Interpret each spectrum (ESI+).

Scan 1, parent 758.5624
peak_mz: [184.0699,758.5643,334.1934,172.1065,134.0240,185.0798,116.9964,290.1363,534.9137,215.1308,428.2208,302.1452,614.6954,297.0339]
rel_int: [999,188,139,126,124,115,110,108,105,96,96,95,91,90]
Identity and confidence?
Tentative composition C42H81NO8P+. Retention 5.1 min.

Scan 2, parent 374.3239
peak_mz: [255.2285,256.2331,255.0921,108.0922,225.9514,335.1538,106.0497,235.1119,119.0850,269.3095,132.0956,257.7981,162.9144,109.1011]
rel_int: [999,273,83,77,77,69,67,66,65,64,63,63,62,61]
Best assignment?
Tentative composition C21H44NO4+. Some main peaks are unassigned, so the spectrum may be mixed. Retention 6.6 min.

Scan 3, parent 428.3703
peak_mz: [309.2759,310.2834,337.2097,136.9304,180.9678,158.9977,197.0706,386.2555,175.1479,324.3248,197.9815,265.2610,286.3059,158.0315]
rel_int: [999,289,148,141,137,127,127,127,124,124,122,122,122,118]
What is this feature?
Composition C25H50NO4+; not identified further. Some main peaks are unassigned, so the spectrum may be mixed. Retention 6.8 min.

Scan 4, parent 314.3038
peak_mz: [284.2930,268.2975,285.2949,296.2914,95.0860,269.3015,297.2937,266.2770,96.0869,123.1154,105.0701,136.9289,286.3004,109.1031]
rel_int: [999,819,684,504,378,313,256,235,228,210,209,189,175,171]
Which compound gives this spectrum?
Composition C19H40NO2+; not identified further. Some main peaks are unassigned, so the spectrum may be mixed. Retention 7.1 min.

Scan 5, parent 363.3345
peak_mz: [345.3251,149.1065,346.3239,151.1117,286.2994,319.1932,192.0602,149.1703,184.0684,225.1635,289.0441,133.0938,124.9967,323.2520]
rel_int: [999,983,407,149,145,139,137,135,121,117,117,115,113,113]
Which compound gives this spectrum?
Tentative composition C23H43N2O+. Retention 7.4 min.

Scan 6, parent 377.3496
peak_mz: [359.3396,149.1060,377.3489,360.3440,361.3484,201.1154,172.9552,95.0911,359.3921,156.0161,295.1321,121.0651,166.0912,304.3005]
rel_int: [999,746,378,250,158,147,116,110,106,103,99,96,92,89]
annotation: ["C24H43N2+ (loss of H2O)","C9H13N2+","C24H45N2O+ precursor",null,null,null,null,null,null,null,null,"C8H9O+",null,"C21H38N+ (loss of C3H7NO)"]
Identity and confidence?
Tentative composition C24H45N2O+. (p = 0.58). Retention 7.5 min.

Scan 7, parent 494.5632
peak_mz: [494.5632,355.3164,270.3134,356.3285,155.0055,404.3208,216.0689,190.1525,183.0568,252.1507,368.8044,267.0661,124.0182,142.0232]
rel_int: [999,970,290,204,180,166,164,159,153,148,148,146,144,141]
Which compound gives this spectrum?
Tentative composition C34H72N+. Some main peaks are unassigned, so the spectrum may be mixed. Retention 7.6 min.

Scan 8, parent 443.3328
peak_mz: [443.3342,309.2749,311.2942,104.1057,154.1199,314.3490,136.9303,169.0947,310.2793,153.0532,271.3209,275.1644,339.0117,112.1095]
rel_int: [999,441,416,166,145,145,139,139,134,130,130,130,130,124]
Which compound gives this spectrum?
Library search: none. Formula: undetermined. Losses from the precursor: C5H8O4 to 311.2942. By mass alone: 104.1057 C5H14NO+. Commonly read as 104.1057 (choline), though other structures fit. Retention 7.7 min.

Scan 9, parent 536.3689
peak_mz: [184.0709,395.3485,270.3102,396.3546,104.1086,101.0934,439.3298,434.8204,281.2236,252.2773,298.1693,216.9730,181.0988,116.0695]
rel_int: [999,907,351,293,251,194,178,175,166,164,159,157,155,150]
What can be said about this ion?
Tentative composition C27H55NO7P+. Retention 7.7 min.

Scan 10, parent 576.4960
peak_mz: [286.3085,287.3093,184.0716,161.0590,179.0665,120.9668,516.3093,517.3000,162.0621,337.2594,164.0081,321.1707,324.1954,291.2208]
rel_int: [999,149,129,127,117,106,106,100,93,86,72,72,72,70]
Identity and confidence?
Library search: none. Formula candidates: C36H66NO4+ 0.42. Retention 8.1 min.

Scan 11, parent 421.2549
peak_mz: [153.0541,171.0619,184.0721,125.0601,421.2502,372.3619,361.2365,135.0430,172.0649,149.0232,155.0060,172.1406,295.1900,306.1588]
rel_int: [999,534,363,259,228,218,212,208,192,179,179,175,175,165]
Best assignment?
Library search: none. Formula: undetermined. Losses from the precursor: C2H4O2 to 361.2365. By mass alone: 125.0601 C7H9O2+. Retention 8.3 min.

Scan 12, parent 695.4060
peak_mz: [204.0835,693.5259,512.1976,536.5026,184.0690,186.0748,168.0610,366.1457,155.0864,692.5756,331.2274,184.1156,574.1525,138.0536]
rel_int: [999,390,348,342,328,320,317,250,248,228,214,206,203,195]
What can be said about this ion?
Tentative composition C36H59N2O11+. Some main peaks are unassigned, so the spectrum may be mixed. Retention 8.9 min.

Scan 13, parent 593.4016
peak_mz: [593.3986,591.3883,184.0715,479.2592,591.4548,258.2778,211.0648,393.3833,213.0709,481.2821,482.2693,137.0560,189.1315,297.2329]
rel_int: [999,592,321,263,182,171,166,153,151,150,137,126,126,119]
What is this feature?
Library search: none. Formula: undetermined. Retention 9.6 min.

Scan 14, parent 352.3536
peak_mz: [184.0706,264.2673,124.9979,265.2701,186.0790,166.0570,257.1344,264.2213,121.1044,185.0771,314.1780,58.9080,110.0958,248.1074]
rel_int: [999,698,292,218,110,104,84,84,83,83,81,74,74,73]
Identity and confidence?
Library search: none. Formula: undetermined. By mass alone: 110.0958 C7H12N+. Retention 9.6 min.

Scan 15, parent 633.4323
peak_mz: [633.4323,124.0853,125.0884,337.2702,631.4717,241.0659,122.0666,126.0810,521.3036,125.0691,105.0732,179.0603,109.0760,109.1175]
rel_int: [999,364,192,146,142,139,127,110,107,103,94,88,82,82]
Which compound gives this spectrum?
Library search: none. Formula: undetermined. By mass alone: 109.0760 C6H9N2+. Retention 10.2 min.

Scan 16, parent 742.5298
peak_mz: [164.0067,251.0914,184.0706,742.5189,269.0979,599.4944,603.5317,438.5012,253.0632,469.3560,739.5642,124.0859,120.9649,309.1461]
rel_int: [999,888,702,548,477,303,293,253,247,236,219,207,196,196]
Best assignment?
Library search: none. Formula: undetermined. By mass alone: 124.0859 C6H10N3+. Retention 10.4 min.

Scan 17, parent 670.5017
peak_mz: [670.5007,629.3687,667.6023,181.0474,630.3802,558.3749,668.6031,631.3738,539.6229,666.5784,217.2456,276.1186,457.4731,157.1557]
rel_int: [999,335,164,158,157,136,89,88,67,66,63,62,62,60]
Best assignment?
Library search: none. Formula: undetermined. Retention 10.7 min.

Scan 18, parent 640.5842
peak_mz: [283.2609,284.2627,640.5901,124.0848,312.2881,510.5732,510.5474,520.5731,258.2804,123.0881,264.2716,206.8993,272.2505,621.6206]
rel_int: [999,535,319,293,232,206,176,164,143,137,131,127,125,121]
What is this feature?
Tentative composition C39H78NO5+. Retention 11.6 min.

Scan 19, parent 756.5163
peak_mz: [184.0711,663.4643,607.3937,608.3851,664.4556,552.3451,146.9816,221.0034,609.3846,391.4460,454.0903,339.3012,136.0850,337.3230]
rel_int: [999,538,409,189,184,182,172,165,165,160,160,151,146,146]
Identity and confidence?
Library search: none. Formula: undetermined. Retention 11.6 min.

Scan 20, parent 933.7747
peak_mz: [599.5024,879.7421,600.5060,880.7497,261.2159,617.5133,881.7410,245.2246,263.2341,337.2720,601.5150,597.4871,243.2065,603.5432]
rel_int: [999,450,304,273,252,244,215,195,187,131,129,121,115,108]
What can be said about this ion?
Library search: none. Formula: undetermined. Losses from the precursor: 3 H2O to 879.7421. Retention 11.7 min.

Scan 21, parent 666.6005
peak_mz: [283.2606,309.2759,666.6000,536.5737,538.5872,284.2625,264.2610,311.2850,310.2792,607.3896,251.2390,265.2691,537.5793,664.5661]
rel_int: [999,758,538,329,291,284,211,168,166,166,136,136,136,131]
annotation: ["C18H35O2+","C20H37O2+","C41H80NO5+ precursor","C36H74NO+","C36H76NO+",null,null,null,null,null,null,null,null,null]
Best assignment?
Tentative composition C41H80NO5+. (p = 0.82). Retention 11.7 min.

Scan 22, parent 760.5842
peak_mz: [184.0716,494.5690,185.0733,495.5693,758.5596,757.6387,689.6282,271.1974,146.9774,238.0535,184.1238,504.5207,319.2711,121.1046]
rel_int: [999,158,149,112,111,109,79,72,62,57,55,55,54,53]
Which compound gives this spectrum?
A weak lead: PC 34:1, C42H82NO8P, [M+H]+. This scan alone may not settle the call. (p = 0.68). Retention 12.8 min.

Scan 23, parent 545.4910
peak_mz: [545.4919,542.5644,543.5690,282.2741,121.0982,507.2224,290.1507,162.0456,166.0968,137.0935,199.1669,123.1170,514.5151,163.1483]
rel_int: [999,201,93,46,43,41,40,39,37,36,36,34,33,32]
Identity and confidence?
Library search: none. Formula: undetermined. By mass alone: 163.1483 C12H19+, 123.1170 C9H15+. Retention 12.8 min.

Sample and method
Source: Homo sapiens
Mass spectrometer: maXis
Treatment: culture in medium at set pH
Clinical group: cystic fibrosis
Dose: pH 8
Material: cystic fibrosis sputum
Dataset: WinCF pH Experiment Dec 2015
Tags: Cystic Fibrosis
